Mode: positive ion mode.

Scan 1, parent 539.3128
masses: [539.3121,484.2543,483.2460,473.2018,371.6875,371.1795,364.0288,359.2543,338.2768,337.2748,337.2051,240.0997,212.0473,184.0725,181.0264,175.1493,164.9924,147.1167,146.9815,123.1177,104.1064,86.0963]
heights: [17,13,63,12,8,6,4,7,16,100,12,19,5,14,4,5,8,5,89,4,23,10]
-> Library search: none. No confident formula. Small ions: 104.1064 C5H14NO+, 86.0963 C5H12N+. Possible markers: 104.1064 (choline). Eluted at 6.7 min.

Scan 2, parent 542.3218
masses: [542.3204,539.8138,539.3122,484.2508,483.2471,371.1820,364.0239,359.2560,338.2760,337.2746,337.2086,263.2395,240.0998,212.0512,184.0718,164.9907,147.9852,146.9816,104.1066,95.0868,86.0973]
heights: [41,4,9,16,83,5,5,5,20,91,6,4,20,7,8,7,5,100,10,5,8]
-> Peaks explained: 483.2471 C23H41NaO7P+, 337.2746 C21H37O3+, 146.9816 C2H5NaO4P+. Ion C26H50NNaO7P+, likely [M+Na]+ of C26H50NO7P; structure open. Class: Glycerophospholipids. (p = 0.98). Eluted at 6.7 min.

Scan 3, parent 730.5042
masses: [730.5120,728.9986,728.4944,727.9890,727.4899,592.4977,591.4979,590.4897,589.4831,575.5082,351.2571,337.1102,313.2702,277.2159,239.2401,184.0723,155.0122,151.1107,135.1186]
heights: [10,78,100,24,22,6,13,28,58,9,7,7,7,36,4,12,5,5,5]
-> Ion formula probably C39H73NO9P+. This scan alone may not settle the call. Some main peaks are unassigned, so the spectrum may be mixed. Eluted at 9.8 min.

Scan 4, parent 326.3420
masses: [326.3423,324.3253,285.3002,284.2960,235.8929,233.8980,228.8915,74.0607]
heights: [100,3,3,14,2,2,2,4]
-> Composition C21H44NO+; not identified further. This scan alone may not settle the call. Eluted at 9.8 min.

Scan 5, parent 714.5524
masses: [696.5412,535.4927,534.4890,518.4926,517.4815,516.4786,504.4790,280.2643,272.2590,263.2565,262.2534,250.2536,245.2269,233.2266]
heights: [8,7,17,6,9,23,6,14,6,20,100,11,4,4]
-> Fragment formulas: 696.5412 C40H74NO8+, 534.4890 C34H64NO3+, 516.4786 C34H62NO2+, 280.2643 C18H34NO+, 262.2534 C18H32N+, 250.2536 C17H32N+. Tentatively the lipid HexCer 34:2;O3 (C40H75NO9, [M+H]+). (p = 0.53). Eluted at 10.0 min.

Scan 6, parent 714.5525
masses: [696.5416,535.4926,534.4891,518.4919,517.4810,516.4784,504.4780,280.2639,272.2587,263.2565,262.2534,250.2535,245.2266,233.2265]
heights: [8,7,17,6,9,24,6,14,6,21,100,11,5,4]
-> Assigned ions: 696.5416 C40H74NO8+, 534.4891 C34H64NO3+, 516.4784 C34H62NO2+, 280.2639 C18H34NO+, 262.2534 C18H32N+, 250.2535 C17H32N+. Tentatively the lipid HexCer 34:2;O3 (C40H75NO9, [M+H]+). (p = 0.53). Eluted at 10.0 min.

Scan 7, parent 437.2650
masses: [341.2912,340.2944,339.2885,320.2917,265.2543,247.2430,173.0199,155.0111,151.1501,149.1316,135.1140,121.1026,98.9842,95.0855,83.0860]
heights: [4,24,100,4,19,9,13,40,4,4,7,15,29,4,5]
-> Ion C21H42O7P+, likely [M+H]+ of C21H41O7P; structure open. This scan alone may not settle the call. (p = 0.77). Eluted at 7.6 min.
Possible structures for C21H41O7P [M+H]+ (probability): CCCCCCC=CCCCCCCCC(=O)OCC(O)COP(=O)(O)OCC (in silico) (14%) | none of these (86%)

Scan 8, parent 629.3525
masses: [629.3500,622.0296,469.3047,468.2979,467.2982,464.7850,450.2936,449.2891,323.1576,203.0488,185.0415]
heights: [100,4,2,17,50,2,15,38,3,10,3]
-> Tentatively CCCCCCCCC=CCCCCCCCC(=O)OCC1OC(OC2(CO)OC(CO)C(O)C2O)C(O)C(O)C1O or a related isomer (C30H54O12, [M+Na]+). (p = 0.52). Eluted at 7.4 min.
Possible structures for C30H54O12 [M+Na]+ (probability): CCCCCCCCC=CCCCCCCCC(=O)OCC1OC(CO)(OC2OC(CO)C(O)C(O)C2O)C(O)C1O (12%) | CCCCCCCCC=CCCCCCCCC(=O)OCC1OC(OC2OC(CO)C(O)C(O)C2O)C(O)C(O)C1O (6%) | CCCCCCCCC=CCCCCCCCC(=O)OC1C(O)C(CO)OC1(CO)OC1OC(CO)C(O)C(O)C1O (6%) | CCCCCCCCC=CCCCCCCCC(=O)OCC1OC(OC2(CO)OC(CO)C(O)C2O)C(O)C(O)C1O (6%) | CCCCCCCCC=CCCCCCCCC(=O)OCC1(OC2OC(CO)C(O)C(O)C2O)OC(CO)C(O)C1O (4%) | none of these (66%)

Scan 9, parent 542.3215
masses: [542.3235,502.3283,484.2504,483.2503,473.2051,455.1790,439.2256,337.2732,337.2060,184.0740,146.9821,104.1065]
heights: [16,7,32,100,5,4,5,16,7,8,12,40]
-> Assigned ions: 337.2732 C21H37O3+, 146.9821 C2H5NaO4P+, 104.1065 C5H14NO+. Composition C26H50NNaO7P+; not identified further. Eluted at 6.9 min.

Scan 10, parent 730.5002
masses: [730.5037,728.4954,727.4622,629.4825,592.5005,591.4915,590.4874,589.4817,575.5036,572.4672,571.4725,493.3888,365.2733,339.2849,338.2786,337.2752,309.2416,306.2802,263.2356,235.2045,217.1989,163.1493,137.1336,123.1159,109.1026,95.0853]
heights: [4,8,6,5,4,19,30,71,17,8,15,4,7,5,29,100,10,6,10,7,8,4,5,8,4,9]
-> Assigned ions: 591.4915 C37H68O3P+, 589.4817 C37H65O5+, 575.5036 C37H67O4+. Ion C39H73NO9P+, likely [M+H]+ of C39H72NO9P; structure open. (p = 0.73). Eluted at 9.9 min.

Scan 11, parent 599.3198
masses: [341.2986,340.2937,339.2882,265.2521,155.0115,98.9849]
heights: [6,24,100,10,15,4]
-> Tentatively the lipid LPI 18:1 (C27H51O12P, [M+H]+). Another ion of the same compound would help confirm this. (p = 0.51). Eluted at 7.0 min.

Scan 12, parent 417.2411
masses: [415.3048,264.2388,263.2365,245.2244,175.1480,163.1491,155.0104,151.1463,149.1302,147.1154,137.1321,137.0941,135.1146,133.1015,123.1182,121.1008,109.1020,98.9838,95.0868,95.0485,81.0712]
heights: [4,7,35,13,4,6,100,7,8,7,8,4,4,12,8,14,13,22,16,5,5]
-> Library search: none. No confident formula. Small ions: 137.1321 C10H17+, 133.1015 C10H13+, 121.1008 C9H13+. Eluted at 7.5 min.

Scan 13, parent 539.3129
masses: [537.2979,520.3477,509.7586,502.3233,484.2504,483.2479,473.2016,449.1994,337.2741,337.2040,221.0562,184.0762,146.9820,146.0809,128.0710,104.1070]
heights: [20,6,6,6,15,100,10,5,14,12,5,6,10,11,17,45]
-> Ion formula probably C29H48O7P+. Another ion of the same compound would help confirm this. Eluted at 6.9 min.

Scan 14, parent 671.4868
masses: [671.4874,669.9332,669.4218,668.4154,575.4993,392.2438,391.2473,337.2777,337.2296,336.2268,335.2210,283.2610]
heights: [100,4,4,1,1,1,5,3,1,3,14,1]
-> Peaks explained: 391.2473 C23H35O5+, 335.2210 C20H31O4+. Ion formula probably C39H68NaO7+. Eluted at 10.1 min.

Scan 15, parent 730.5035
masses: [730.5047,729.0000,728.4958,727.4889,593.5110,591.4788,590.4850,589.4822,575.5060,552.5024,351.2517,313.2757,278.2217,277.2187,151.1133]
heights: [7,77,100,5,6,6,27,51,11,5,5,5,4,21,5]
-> Ion formula probably C39H73NO9P+. This scan alone may not settle the call. Some main peaks are unassigned, so the spectrum may be mixed. Eluted at 9.7 min.

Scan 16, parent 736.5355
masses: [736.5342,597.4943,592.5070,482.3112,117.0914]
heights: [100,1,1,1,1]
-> Ion formula probably C42H74NO9+. This scan alone may not settle the call. (p = 0.70). Eluted at 10.0 min.

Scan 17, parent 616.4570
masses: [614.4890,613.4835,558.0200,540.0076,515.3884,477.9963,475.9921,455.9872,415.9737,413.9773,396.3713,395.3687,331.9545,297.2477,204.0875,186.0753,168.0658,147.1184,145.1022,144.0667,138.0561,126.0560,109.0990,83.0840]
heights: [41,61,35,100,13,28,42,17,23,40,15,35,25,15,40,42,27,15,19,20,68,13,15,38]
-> Ion formula probably C37H62NO6+. This scan alone may not settle the call. Some main peaks are unassigned, so the spectrum may be mixed. Eluted at 9.4 min.

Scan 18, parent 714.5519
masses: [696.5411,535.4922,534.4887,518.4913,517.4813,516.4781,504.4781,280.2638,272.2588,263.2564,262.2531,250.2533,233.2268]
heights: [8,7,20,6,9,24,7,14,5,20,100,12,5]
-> Assigned ions: 534.4887 C34H64NO3+, 516.4781 C34H62NO2+, 280.2638 C18H34NO+, 262.2531 C18H32N+. Tentatively the lipid HexCer 34:2;O3 (C40H75NO9, [M+H]+). (p = 0.53). Eluted at 10.0 min.

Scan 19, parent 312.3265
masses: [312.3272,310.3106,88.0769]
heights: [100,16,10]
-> Composition C20H42NO+; not identified further. Eluted at 9.4 min.

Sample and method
Source given for the study: food metagenome
Instrument: maXis
Material: food
Method: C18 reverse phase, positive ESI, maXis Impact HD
Extract: ethanol-water
Dataset: GFOP - Food - Plate1-26;28
MassIVE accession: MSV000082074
